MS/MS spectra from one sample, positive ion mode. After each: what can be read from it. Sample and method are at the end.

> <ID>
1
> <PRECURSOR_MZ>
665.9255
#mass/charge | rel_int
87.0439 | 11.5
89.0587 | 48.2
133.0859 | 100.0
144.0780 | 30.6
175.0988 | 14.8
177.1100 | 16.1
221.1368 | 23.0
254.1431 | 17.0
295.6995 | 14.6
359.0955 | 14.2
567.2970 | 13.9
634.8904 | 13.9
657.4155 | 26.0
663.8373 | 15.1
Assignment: By mass alone: 133.0859 C6H13O3+, 89.0587 C4H9O2+, 87.0439 C4H7O2+. Often a marker: 133.0859 (polyethylene glycol unit), 89.0587 (polyethylene glycol unit); isomers are possible. RT = 220 s

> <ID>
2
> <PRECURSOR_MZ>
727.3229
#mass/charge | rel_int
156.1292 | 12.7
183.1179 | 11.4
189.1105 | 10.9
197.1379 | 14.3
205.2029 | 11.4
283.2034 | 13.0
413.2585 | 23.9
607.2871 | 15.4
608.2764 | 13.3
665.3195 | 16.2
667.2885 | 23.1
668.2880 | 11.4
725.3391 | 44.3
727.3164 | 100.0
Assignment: Not annotated. RT = 325 s

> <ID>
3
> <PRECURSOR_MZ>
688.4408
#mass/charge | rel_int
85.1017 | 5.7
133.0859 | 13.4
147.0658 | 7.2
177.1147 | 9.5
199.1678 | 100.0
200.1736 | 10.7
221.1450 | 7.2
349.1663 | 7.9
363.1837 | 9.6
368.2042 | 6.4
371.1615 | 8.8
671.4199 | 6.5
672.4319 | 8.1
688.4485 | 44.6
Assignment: By mass alone: 133.0859 C6H13O3+, 85.1017 C6H13+. RT = 338 s

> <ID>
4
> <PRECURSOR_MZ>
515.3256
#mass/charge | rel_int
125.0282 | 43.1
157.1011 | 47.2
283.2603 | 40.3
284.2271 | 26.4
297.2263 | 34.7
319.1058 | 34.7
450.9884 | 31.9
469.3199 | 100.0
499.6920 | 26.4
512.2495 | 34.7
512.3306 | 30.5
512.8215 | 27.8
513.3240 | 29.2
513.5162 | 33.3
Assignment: Losses from the precursor: CH2O2 to 469.3199. By mass alone: 157.1011 C12H13+. RT = 625 s

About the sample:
Source: Homo sapiens
MS platform: maXis impact HD
Study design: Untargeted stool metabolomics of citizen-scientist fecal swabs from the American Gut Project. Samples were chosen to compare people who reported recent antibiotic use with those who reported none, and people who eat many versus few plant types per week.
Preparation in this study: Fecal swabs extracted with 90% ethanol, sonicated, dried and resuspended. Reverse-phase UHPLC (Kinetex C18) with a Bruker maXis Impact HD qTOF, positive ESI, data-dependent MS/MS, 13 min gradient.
Extract: 90% ethanol-water
Method: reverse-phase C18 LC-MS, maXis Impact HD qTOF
Material: stool (fecal swab)
Study: American Gut Phase 1 - Metabolomics
